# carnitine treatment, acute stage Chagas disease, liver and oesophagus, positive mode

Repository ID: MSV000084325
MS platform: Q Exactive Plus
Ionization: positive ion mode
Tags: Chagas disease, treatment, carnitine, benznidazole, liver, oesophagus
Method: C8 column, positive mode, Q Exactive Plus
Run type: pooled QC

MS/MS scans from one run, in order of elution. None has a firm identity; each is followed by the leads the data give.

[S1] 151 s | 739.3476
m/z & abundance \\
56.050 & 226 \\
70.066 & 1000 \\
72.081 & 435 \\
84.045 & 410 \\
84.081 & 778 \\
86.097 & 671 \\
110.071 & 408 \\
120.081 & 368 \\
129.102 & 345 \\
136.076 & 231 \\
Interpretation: Low-mass fragments fit 136.076 C8H10NO+, 129.102 C6H13N2O+, 120.081 C8H10N+, 110.071 C5H8N3+, 86.097 C5H12N+, 84.081 C5H10N+, 84.045 C4H6NO+, 72.081 C4H10N+, 70.066 C4H8N+. Commonly read as 136.076 (tyrosine immonium), 120.081 (phenylalanine immonium), 110.071 (histidine immonium), though other structures fit.

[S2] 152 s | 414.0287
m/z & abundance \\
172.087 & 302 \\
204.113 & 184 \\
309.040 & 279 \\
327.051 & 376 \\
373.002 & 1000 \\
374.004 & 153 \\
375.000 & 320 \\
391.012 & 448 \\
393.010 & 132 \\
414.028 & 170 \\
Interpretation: Not annotated.

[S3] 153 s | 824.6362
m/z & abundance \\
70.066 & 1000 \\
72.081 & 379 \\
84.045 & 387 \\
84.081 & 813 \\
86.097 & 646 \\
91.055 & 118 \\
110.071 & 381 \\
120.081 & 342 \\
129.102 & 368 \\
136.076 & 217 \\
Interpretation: Low-mass fragments fit 136.076 C8H10NO+, 129.102 C6H13N2O+, 120.081 C8H10N+, 110.071 C5H8N3+, 91.055 C7H7+, 86.097 C5H12N+, 84.081 C5H10N+, 84.045 C4H6NO+, 72.081 C4H10N+, 70.066 C4H8N+. Commonly read as 136.076 (tyrosine immonium), 120.081 (phenylalanine immonium), 110.071 (histidine immonium), though other structures fit.

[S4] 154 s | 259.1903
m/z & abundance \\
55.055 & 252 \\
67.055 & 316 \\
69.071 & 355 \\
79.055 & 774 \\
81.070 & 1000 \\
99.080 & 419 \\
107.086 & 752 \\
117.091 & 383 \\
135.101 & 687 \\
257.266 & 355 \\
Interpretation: C14H27O4+; most likely C14H26O4 as [M+H]+. No structure assigned. Estimated probability 0.89.
Peak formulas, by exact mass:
55.055 = C4H7+
67.055 = C5H7+
69.071 = C5H9+
79.055 = C6H7+
81.070 = C6H9+
99.080 = C6H11O+
107.086 = C8H11+
117.091 = C6H13O2+
135.101 = C6H15O3+

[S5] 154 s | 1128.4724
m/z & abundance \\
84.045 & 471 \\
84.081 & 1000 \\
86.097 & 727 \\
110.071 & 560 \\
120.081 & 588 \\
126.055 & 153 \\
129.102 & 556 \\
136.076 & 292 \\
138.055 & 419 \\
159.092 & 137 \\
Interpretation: Low-mass fragments fit 159.092 C10H11N2+, 138.055 C7H8NO2+, 136.076 C8H10NO+, 129.102 C6H13N2O+, 126.055 C6H8NO2+, 120.081 C8H10N+, 110.071 C5H8N3+, 86.097 C5H12N+, 84.081 C5H10N+, 84.045 C4H6NO+. Commonly read as 136.076 (tyrosine immonium), 120.081 (phenylalanine immonium), 110.071 (histidine immonium), though other structures fit.

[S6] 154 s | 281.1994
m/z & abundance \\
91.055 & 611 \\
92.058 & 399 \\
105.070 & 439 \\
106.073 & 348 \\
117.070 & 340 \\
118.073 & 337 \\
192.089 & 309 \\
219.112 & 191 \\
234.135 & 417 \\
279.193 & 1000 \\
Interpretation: Low-mass fragments fit 117.070 C9H9+, 105.070 C8H9+, 91.055 C7H7+. Commonly read as 91.055 (benzyl or tropylium), though other structures fit.

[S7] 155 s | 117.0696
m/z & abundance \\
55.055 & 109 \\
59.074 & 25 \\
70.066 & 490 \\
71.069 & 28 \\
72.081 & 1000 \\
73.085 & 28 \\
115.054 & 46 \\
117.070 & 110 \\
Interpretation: No confident match or formula.

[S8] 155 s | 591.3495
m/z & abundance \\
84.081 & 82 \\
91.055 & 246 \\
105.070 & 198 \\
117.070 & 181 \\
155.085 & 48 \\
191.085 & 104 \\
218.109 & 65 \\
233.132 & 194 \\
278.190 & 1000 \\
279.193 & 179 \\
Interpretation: Low-mass fragments fit 117.070 C9H9+, 105.070 C8H9+, 91.055 C7H7+, 84.081 C5H10N+. Commonly read as 91.055 (benzyl or tropylium), though other structures fit.

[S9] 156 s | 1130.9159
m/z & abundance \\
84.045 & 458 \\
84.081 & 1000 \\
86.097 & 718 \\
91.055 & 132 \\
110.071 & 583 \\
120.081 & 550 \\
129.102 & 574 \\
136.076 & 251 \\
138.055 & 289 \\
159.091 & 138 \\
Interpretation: Low-mass fragments fit 138.055 C7H8NO2+, 136.076 C8H10NO+, 129.102 C6H13N2O+, 120.081 C8H10N+, 110.071 C5H8N3+, 91.055 C7H7+, 86.097 C5H12N+, 84.081 C5H10N+, 84.045 C4H6NO+. Commonly read as 136.076 (tyrosine immonium), 120.081 (phenylalanine immonium), 110.071 (histidine immonium), though other structures fit.

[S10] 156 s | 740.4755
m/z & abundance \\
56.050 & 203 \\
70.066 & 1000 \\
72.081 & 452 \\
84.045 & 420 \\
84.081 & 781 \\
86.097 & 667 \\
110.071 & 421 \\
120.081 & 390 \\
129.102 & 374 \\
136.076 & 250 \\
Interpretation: Low-mass fragments fit 136.076 C8H10NO+, 129.102 C6H13N2O+, 120.081 C8H10N+, 110.071 C5H8N3+, 86.097 C5H12N+, 84.081 C5H10N+, 84.045 C4H6NO+, 72.081 C4H10N+, 70.066 C4H8N+. Commonly read as 136.076 (tyrosine immonium), 120.081 (phenylalanine immonium), 110.071 (histidine immonium), though other structures fit.

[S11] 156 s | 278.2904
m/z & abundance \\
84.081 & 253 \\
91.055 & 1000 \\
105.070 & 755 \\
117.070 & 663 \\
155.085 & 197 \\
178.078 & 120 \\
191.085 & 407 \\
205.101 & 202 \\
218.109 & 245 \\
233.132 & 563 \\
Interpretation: Unassigned.

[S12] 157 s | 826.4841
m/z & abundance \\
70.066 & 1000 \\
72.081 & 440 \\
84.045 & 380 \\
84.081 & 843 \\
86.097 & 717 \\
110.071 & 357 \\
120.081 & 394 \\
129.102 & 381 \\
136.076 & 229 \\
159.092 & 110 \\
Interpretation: Low-mass fragments fit 159.092 C10H11N2+, 136.076 C8H10NO+, 129.102 C6H13N2O+, 120.081 C8H10N+, 110.071 C5H8N3+, 86.097 C5H12N+, 84.081 C5H10N+, 84.045 C4H6NO+, 72.081 C4H10N+, 70.066 C4H8N+. Commonly read as 136.076 (tyrosine immonium), 120.081 (phenylalanine immonium), 110.071 (histidine immonium), though other structures fit.

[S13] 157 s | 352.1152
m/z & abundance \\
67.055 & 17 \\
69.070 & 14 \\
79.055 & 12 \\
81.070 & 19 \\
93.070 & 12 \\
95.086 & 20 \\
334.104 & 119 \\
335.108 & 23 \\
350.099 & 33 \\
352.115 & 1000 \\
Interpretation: Tentative composition C18H19NNaO5+.

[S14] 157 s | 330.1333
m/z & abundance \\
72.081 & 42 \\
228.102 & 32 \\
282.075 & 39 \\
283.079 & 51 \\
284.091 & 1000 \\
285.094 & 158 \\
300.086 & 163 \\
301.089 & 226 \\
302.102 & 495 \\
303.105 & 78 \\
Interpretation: Ion formula C18H20NO5+; adduct and structure open.

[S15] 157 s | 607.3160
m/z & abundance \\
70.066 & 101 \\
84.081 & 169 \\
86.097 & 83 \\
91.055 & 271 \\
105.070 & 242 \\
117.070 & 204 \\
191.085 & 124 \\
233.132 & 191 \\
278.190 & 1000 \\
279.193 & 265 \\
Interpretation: Low-mass fragments fit 117.070 C9H9+, 105.070 C8H9+, 91.055 C7H7+, 86.097 C5H12N+, 84.081 C5H10N+, 70.066 C4H8N+. Commonly read as 91.055 (benzyl or tropylium), 84.081 (lysine or pipecolate immonium), though other structures fit.

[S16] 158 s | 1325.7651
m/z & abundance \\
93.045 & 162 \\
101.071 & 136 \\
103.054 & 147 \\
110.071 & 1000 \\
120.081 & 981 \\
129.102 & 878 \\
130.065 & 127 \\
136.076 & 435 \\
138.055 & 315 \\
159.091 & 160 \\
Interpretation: Low-mass fragments fit 138.055 C7H8NO2+, 136.076 C8H10NO+, 130.065 C9H8N+, 129.102 C6H13N2O+, 120.081 C8H10N+, 110.071 C5H8N3+, 103.054 C8H7+, 101.071 C4H9N2O+, 93.045 C5H5N2+. Commonly read as 136.076 (tyrosine immonium), 120.081 (phenylalanine immonium), 110.071 (histidine immonium), though other structures fit.

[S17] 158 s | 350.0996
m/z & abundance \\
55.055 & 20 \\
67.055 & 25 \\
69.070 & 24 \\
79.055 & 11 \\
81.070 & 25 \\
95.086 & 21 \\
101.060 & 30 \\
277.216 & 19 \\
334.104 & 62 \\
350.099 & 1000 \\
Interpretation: C18H17NNaO5+; most likely C18H17NO5 as [M+Na]+. No structure assigned. Another ion of the same compound would help confirm this. Estimated probability 0.86.
Peak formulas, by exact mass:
55.055 = C4H7+
67.055 = C5H7+
69.070 = C5H9+
79.055 = C6H7+
81.070 = C6H9+
95.086 = C7H11+
101.060 = C5H9O2+
350.099 = C18H17NNaO5+ precursor

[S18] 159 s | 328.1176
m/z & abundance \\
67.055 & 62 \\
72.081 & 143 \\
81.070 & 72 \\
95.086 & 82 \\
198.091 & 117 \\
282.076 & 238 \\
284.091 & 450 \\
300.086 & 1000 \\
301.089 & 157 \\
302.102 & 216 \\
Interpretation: Ion formula C18H18NO5+; adduct and structure open. A better scan would help confirm this.

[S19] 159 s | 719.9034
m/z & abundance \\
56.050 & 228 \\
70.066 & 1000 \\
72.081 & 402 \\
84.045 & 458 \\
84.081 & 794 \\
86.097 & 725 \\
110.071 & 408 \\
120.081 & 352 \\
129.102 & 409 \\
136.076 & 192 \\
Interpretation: Low-mass fragments fit 136.076 C8H10NO+, 129.102 C6H13N2O+, 120.081 C8H10N+, 110.071 C5H8N3+, 86.097 C5H12N+, 84.081 C5H10N+, 84.045 C4H6NO+, 72.081 C4H10N+, 70.066 C4H8N+. Commonly read as 136.076 (tyrosine immonium), 120.081 (phenylalanine immonium), 110.071 (histidine immonium), though other structures fit.

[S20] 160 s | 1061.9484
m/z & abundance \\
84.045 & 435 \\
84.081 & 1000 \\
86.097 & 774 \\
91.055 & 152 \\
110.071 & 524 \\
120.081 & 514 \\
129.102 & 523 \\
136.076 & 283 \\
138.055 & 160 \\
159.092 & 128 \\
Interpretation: Low-mass fragments fit 159.092 C10H11N2+, 138.055 C7H8NO2+, 136.076 C8H10NO+, 129.102 C6H13N2O+, 120.081 C8H10N+, 110.071 C5H8N3+, 91.055 C7H7+, 86.097 C5H12N+, 84.081 C5H10N+, 84.045 C4H6NO+. Commonly read as 136.076 (tyrosine immonium), 120.081 (phenylalanine immonium), 110.071 (histidine immonium), though other structures fit.

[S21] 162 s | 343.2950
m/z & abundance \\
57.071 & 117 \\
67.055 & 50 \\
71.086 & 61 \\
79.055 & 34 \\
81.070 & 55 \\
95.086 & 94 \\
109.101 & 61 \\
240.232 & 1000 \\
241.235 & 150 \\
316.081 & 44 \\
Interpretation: Ion formula C19H39N2O3+; adduct and structure open.

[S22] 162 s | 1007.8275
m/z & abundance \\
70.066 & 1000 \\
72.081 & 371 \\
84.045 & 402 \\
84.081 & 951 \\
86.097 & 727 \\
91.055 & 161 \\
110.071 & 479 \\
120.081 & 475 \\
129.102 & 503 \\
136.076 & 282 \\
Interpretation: Low-mass fragments fit 136.076 C8H10NO+, 129.102 C6H13N2O+, 120.081 C8H10N+, 110.071 C5H8N3+, 91.055 C7H7+, 86.097 C5H12N+, 84.081 C5H10N+, 84.045 C4H6NO+, 72.081 C4H10N+, 70.066 C4H8N+. Commonly read as 136.076 (tyrosine immonium), 120.081 (phenylalanine immonium), 110.071 (histidine immonium), though other structures fit.

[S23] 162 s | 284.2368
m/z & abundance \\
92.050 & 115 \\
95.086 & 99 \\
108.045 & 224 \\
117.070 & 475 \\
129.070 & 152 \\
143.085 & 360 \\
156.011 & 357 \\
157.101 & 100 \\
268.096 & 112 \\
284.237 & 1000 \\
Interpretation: C20H30N+; most likely C20H29N as [M+H]+. No structure assigned. Estimated probability 0.85.
Peak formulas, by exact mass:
92.050 = C6H6N+
95.086 = C7H11+
117.070 = C9H9+
129.070 = C10H9+
143.085 = C11H11+
157.101 = C12H13+
284.237 = C20H30N+ precursor
Candidates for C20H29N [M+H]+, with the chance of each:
CN(C)CCC=C1c2ccccc2CCC2CCCCC12 28%
not listed 72%

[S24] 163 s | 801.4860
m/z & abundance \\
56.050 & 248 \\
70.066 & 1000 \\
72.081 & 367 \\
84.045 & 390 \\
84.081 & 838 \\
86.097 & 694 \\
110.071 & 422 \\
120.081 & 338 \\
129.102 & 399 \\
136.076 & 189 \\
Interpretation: Low-mass fragments fit 136.076 C8H10NO+, 129.102 C6H13N2O+, 120.081 C8H10N+, 110.071 C5H8N3+, 86.097 C5H12N+, 84.081 C5H10N+, 84.045 C4H6NO+, 72.081 C4H10N+, 70.066 C4H8N+. Commonly read as 136.076 (tyrosine immonium), 120.081 (phenylalanine immonium), 110.071 (histidine immonium), though other structures fit.

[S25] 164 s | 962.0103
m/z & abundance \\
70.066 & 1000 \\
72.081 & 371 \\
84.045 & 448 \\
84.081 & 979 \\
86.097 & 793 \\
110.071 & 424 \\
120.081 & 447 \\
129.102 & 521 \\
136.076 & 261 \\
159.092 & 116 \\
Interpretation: Low-mass fragments fit 136.076 C8H10NO+, 129.102 C6H13N2O+, 120.081 C8H10N+, 110.071 C5H8N3+, 86.097 C5H12N+, 84.081 C5H10N+, 84.045 C4H6NO+, 72.081 C4H10N+, 70.066 C4H8N+. Commonly read as 136.076 (tyrosine immonium), 120.081 (phenylalanine immonium), 110.071 (histidine immonium), though other structures fit.

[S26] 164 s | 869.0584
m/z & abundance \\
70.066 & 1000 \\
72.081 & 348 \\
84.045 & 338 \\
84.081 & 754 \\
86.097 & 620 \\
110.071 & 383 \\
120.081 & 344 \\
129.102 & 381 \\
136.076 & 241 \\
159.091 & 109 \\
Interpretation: Low-mass fragments fit 136.076 C8H10NO+, 129.102 C6H13N2O+, 120.081 C8H10N+, 110.071 C5H8N3+, 86.097 C5H12N+, 84.081 C5H10N+, 84.045 C4H6NO+, 72.081 C4H10N+, 70.066 C4H8N+. Commonly read as 136.076 (tyrosine immonium), 120.081 (phenylalanine immonium), 110.071 (histidine immonium), though other structures fit.

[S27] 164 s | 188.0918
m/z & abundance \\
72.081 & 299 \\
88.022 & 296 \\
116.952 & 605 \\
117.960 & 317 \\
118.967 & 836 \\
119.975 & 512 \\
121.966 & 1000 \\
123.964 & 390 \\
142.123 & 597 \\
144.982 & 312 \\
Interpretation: Tentative composition C8H14NO4+. The call may need more than this one scan. Much of the strong signal is not assigned to this ion.

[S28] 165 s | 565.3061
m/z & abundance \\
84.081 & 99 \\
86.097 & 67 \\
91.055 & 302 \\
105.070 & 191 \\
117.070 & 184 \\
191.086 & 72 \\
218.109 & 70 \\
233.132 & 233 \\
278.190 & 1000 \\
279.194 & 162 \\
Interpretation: Low-mass fragments fit 117.070 C9H9+, 105.070 C8H9+, 91.055 C7H7+, 86.097 C5H12N+, 84.081 C5H10N+. Commonly read as 91.055 (benzyl or tropylium), though other structures fit.

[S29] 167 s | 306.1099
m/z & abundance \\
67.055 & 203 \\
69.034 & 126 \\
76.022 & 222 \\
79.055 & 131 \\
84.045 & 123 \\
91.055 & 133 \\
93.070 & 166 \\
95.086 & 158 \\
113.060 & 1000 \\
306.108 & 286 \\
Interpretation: Ranked ion formulas (unconfirmed): C12H21NO6P+, score 0.54. If C12H21NO6P+: fragment formulas: 113.060 C6H9O2+, 95.086 C7H11+, 93.070 C7H9+, 91.055 C7H7+, 84.045 C4H6NO+, 79.055 C6H7+, 69.034 C4H5O+, 67.055 C5H7+.

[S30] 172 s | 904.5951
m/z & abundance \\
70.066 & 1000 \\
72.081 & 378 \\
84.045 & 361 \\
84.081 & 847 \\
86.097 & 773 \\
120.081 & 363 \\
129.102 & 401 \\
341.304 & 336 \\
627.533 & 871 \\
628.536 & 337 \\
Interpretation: Low-mass fragments fit 129.102 C6H13N2O+, 120.081 C8H10N+, 86.097 C5H12N+, 84.081 C5H10N+, 84.045 C4H6NO+, 72.081 C4H10N+, 70.066 C4H8N+. Commonly read as 120.081 (phenylalanine immonium), 84.081 (lysine or pipecolate immonium), 84.045 (glutamate or glutamine fragment), though other structures fit.

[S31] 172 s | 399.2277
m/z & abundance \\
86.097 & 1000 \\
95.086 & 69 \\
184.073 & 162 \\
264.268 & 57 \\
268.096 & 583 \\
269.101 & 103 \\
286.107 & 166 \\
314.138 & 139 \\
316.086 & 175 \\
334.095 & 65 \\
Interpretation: C23H31N2O4+; most likely C23H30N2O4 as [M+H]+. No structure assigned. Estimated probability 0.85.
Peak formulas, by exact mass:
86.097 = C5H12N+
95.086 = C7H11+
184.073 = C9H12O4+•
268.096 = C16H14NO3+

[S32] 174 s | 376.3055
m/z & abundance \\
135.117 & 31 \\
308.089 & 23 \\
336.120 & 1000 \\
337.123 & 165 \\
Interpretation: Ion formula C20H42NO5+; adduct and structure open. A better scan would help confirm this. Much of the strong signal is not assigned to this ion.

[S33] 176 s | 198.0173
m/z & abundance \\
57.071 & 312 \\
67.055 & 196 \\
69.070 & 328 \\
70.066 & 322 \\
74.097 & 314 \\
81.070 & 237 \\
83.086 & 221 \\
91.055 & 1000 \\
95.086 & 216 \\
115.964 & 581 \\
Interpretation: Not annotated.

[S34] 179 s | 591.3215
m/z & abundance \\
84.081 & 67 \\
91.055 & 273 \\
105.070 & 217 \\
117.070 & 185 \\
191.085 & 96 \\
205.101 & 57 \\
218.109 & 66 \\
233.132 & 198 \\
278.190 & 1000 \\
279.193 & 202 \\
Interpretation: Tentative composition C38H43N2O4+.
